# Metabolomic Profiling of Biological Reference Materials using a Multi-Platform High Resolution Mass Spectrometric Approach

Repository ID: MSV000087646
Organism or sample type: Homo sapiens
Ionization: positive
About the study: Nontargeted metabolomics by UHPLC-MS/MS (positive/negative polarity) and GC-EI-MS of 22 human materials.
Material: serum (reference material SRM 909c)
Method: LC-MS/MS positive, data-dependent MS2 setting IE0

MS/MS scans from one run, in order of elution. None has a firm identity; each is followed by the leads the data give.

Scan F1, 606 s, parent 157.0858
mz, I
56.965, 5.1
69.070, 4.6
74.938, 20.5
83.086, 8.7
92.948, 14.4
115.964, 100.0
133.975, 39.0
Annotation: Reads as inorganic or metal-containing ion. (p = 0.80)

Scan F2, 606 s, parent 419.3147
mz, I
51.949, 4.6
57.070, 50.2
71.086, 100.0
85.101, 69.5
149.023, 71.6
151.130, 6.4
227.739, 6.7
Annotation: Ion C26H43O4+, likely [M+H]+ of C26H42O4; structure open. Class: Benzene and substituted derivatives. (p = 0.97).
Peaks:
57.070: C4H9+
71.086: C5H11+
85.101: C6H13+
149.023: C8H5O3+
Structure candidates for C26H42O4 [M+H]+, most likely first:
Diisononyl phthalate, CC(C)CCCCCCOC(=O)c1ccccc1C(=O)OCCCCCCC(C)C 0.30
Bis(3,5,5-trimethylhexyl) phthalate, CC(CCOC(=O)c1ccccc1C(=O)OCCC(C)CC(C)(C)C)CC(C)(C)C 0.05
bis(2,4-dimethylheptyl) benzene-1,2-dicarboxylate, CCCC(C)CC(C)COC(=O)c1ccccc1C(=O)OCC(C)CC(C)CCC 0.03
something else 0.62

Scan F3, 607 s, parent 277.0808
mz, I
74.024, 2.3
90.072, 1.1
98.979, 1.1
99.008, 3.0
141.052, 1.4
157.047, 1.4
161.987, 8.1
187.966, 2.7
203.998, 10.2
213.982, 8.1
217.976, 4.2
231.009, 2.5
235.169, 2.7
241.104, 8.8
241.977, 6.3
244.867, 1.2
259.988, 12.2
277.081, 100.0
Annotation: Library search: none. Formula: undetermined. Precursor loses HCl to 241.104. Low-mass fragments fit 99.008 C4H3O3+, 74.024 C2H4NO2+.

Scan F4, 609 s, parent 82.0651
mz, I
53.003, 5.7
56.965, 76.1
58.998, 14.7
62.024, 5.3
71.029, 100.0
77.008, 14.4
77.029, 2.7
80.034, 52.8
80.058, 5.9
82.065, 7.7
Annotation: Ion formula C5H8N+; adduct and structure open. Another ion of the same compound would help confirm this. Much of the strong signal is not assigned to this ion.

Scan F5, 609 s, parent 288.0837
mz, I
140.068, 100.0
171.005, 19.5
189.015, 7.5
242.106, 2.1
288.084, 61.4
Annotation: Ion formula probably C13H15NNaO5+. (p = 0.78).
Peaks:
140.068: C5H11NNaO2+
189.015: C8H6NaO4+ (C5H9NO lost)
288.084: C13H15NNaO5+ (precursor)
Structure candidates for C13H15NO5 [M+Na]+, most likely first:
2-[2-(1,3-oxazolidin-2-yl)ethoxycarbonyl]benzoic acid, O=C(O)c1ccccc1C(=O)OCCC1NCCO1 0.26
CCC1(O)CON(C(=O)c2ccccc2C(=O)O)C1 0.09
2-(1-carboxybutylcarbamoyl)benzoic acid, CCCC(NC(=O)c1ccccc1C(=O)O)C(=O)O 0.07
2-[(1-ethoxy-1-oxopropan-2-yl)carbamoyl]benzoic acid, CCOC(=O)C(C)NC(=O)c1ccccc1C(=O)O 0.05
something else 0.53

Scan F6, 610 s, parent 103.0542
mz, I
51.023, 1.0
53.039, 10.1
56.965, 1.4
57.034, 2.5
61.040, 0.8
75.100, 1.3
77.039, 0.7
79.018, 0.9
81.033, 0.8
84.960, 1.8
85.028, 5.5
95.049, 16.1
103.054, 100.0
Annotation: Ion formula C8H7+; adduct and structure open.

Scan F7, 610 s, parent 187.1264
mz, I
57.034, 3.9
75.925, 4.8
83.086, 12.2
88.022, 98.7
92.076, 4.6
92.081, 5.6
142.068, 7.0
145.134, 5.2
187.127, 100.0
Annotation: [M+H]+ of C9H18N2S, probably 3-cyclohexyl-1,1-dimethylthiourea, CN(C)C(=S)NC1CCCCC1. (p = 0.74).
Peaks:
83.086: C6H11+ from *C1CCCCC1
88.022: C3H6NS+ (C6H13N lost)
142.068: C7H12NS+ (C2H7N lost)
187.127: C9H19N2S+ (precursor)
Structure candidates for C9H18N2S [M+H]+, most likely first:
3-cyclohexyl-1,1-dimethylthiourea, CN(C)C(=S)NC1CCCCC1 0.74
something else 0.26

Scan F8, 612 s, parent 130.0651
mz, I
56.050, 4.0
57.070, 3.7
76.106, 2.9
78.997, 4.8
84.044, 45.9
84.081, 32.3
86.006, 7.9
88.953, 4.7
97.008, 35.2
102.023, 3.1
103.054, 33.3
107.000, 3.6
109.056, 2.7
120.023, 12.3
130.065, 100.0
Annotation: Ion formula C9H8N+; adduct and structure open.

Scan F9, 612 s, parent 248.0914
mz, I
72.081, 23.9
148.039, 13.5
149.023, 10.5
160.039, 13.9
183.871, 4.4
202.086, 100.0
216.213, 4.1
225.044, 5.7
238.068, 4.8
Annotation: [M+H-H2O]+ of C13H15NO5, probably 2-[(1-carboxy-2-methylpropyl)carbamoyl]benzoic acid, CC(C)C(NC(=O)c1ccccc1C(=O)O)C(=O)O. (p = 0.71).
Peaks:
148.039: C8H6NO2+
149.023: C8H5O3+ from *C(=O)c1ccccc1C(=O)O
160.039: C9H6NO2+ (C4H8O2 lost)
202.086: C12H12NO2+ (CH2O2 lost)
Structure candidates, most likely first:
2-[(1-carboxy-2-methylpropyl)carbamoyl]benzoic acid, CC(C)C(NC(=O)c1ccccc1C(=O)O)C(=O)O as [M+H-H2O]+ 0.71
2-(1,3-dioxoisoindol-2-yl)-3-methylbutanoic acid, CC(C)C(C(=O)O)N1C(=O)c2ccccc2C1=O as [M+H]+ 0.24
something else 0.05

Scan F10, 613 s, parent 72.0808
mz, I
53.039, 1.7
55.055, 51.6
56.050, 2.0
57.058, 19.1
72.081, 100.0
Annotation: Ion C4H10N+, likely [M+H]+ of C4H9N; structure open. (p = 0.92).
Peaks:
55.055: C4H7+ (NH3 lost)
72.081: C4H10N+ (precursor)
Structure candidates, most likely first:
Pyrrolidine, C1CCNC1 as [M+H]+ 0.38
1-amino-2-methylpropan-2-ol, CC(C)(O)CN as [M+H-H2O]+ 0.05
something else 0.57

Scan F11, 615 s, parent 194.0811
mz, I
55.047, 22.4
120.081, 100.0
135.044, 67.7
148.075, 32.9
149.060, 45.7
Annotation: Tentatively N-Formyl-phenylalanine, O=CNC(Cc1ccccc1)C(=O)O (C10H11NO3, [M+H]+). (p = 0.62).
Peaks:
120.081: C8H10N+ (C2H2O3 lost)
135.044: C8H7O2+ (C2H5NO lost)
148.075: C9H10NO+ (CH2O2 lost)
149.060: C9H9O2+ (CH3NO lost)
Structure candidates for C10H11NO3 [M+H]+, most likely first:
N-Formyl-phenylalanine, O=CNC(Cc1ccccc1)C(=O)O 0.62
Phenylacetylglycine, O=C(O)CNC(=O)Cc1ccccc1 0.06
something else 0.32

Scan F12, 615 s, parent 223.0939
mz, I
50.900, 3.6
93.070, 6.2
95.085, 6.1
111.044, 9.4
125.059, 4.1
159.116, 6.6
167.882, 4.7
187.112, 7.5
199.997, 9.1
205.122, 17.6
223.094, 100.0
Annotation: Ion formula C10H16NaO4+; adduct and structure open. Another ion of the same compound would help confirm this.

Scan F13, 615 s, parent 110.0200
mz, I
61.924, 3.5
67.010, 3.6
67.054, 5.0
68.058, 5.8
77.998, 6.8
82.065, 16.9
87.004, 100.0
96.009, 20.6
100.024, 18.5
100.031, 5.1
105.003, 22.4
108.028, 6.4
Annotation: Probably not a sample metabolite as such: magnesium adduct ion, MgC2H4N3O+. A better scan would help confirm this. (p = 0.90)

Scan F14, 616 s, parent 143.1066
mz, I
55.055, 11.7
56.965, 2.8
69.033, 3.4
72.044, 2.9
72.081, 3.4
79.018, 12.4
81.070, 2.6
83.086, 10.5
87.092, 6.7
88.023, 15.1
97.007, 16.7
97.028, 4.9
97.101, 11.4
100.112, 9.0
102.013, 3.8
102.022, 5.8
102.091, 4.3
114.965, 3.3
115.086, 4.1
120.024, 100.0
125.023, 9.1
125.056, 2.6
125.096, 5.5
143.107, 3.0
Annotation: Ion C8H15O2+, likely [M+H]+ of C8H14O2; structure open. Much of the strong signal is not assigned to this ion.

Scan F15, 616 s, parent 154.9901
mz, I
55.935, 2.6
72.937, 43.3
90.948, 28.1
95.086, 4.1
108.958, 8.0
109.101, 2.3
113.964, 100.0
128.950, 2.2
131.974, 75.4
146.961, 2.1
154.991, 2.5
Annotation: Reads as inorganic or metal-containing ion. (p = 0.80)

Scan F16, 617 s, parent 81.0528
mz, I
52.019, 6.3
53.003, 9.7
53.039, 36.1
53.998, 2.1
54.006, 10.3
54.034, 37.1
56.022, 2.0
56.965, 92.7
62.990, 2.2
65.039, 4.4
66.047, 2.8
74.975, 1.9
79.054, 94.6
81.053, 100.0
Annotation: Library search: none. Formula: undetermined.
